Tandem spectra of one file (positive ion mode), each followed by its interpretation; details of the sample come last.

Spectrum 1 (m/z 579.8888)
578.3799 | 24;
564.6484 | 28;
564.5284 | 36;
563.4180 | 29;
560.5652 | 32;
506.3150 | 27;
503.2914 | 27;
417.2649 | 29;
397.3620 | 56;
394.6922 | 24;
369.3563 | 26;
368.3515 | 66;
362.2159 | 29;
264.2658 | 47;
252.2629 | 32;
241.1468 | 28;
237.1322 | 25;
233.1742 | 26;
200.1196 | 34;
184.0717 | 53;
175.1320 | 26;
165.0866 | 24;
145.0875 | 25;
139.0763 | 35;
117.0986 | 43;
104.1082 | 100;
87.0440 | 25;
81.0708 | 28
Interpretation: Fragments with one fitting formula: 104.1082 C5H14NO+, 87.0440 C4H7O2+, 81.0708 C6H9+. RT 9.1 min.

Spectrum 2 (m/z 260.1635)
260.1642 | 68 [precursor];
240.0581 | 6;
232.1504 | 5;
216.1007 | 7 [C13H14NO2+];
200.1025 | 5;
197.0827 | 5;
188.0702 | 26 [C11H10NO2+];
186.0611 | 12;
184.1012 | 6;
176.0658 | 19;
175.0883 | 6;
175.0623 | 100;
174.9951 | 6;
174.9083 | 5;
174.0549 | 6 [C10H8NO2+];
161.0529 | 5;
160.0758 | 5 [C10H10NO+];
149.0939 | 6;
148.0738 | 5;
147.0671 | 36;
146.0604 | 41 [C9H8NO+];
143.0876 | 7;
133.0505 | 8;
130.0657 | 10 [C9H8N+];
119.0706 | 6;
118.0684 | 5;
104.0547 | 7;
79.0502 | 6
Interpretation: Tentatively 2-heptyl-3-hydroxy-4(1H)-Quinolone, CCCCCCCc1nc2ccccc2c(O)c1O or a related isomer (C16H21NO2, [M+H]+). Likely class: Quinolines and derivatives. (p = 0.54). RT 9.1 min.
Chance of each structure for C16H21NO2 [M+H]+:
- 2-heptyl-3-hydroxy-4(1H)-Quinolone, CCCCCCCc1nc2ccccc2c(O)c1O, p=0.37
- not listed, p=0.63

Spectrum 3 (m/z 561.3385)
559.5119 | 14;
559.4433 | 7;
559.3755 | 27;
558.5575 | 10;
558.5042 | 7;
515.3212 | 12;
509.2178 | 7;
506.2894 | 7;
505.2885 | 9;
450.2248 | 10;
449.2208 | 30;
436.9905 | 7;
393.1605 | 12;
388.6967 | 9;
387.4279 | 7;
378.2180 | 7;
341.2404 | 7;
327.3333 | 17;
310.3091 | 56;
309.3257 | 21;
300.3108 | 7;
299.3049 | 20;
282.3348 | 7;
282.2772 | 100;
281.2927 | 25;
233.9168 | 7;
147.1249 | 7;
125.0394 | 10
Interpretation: Fragments with one fitting formula: 147.1249 C5H15N4O+. RT 10.3 min.

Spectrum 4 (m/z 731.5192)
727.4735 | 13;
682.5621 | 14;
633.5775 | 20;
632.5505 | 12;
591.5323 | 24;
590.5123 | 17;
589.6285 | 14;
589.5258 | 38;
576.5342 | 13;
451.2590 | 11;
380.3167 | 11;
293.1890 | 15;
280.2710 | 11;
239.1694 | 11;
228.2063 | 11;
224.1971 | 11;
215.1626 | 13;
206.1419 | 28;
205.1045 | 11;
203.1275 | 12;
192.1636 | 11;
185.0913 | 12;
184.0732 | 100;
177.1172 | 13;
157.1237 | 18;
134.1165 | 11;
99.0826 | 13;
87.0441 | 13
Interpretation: Fragments with one fitting formula: 157.1237 C9H17O2+, 134.1165 C6H16NO2+, 87.0441 C4H7O2+. RT 10.8 min.

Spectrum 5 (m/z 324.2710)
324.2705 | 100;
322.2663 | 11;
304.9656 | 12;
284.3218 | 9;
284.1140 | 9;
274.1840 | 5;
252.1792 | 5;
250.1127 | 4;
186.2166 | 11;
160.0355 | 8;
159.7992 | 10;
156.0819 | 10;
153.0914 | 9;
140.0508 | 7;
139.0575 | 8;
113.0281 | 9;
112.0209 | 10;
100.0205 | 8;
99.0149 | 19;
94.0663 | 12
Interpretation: Fragments with one fitting formula: 156.0819 C11H10N+, 94.0663 C6H8N+. RT 11.2 min.

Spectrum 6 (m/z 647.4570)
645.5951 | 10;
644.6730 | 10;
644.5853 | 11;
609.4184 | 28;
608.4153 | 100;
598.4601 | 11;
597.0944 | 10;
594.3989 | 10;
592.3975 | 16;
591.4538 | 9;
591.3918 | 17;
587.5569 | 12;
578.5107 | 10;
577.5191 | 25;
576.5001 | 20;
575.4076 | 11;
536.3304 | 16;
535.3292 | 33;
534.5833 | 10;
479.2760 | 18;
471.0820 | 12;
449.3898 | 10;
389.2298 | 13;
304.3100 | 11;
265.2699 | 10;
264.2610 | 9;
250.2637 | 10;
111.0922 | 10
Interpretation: Losses from the precursor: C4H8 to 591.3918. Fragments with one fitting formula: 111.0922 C6H11N2+. RT 11.9 min.

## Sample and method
Study organism: Homo sapiens
Instrument: maXis
Preparation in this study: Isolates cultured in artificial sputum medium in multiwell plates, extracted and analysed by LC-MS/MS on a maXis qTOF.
Material: culture
Medium: artificial sputum medium
Study: CF Strains ASM Media
Keywords: Cystic Fibrosis, isolates, pathogen
